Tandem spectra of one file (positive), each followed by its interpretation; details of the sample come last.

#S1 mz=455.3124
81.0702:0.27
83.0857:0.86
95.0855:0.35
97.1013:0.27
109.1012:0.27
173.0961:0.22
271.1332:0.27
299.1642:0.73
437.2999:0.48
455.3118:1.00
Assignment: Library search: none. Formula: undetermined. Small ions: 109.1012 C8H13+, 97.1013 C7H13+, 95.0855 C7H11+, 83.0857 C6H11+, 81.0702 C6H9+. It comes off at 5.5 min.

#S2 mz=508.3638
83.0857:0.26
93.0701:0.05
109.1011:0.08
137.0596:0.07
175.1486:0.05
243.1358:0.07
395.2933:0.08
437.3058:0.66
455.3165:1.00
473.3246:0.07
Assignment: Ion formula probably C29H50NO6+. Confidence 0.88. It comes off at 5.2 min.
Peak formulas, by exact mass: 473.3246: C29H45O5+; 455.3165: C29H43O4+; 437.3058: C29H41O3+; 395.2933: C27H39O2+; 175.1486: C13H19+; 137.0596: C8H9O2+; 109.1011: C8H13+; 93.0701: C7H9+; 83.0857: C6H11+

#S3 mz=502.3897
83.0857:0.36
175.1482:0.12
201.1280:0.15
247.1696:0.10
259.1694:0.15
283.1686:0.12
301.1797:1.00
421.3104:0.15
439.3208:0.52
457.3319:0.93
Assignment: Ion formula probably C31H52NO4+. Confidence 0.84. It comes off at 5.4 min.
Peak formulas, by exact mass: 457.3319: C29H45O4+; 439.3208: C29H43O3+; 421.3104: C29H41O2+; 301.1797: C19H25O3+; 259.1694: C17H23O2+; 247.1696: C16H23O2+; 201.1280: C14H17O+; 175.1482: C13H19+; 83.0857: C6H11+

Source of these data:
Organism: Cucumis melo
MS platform: Q Exactive
Sample: treatment: Bacillus FZB42; material: root
Project: bacterized plants
Repository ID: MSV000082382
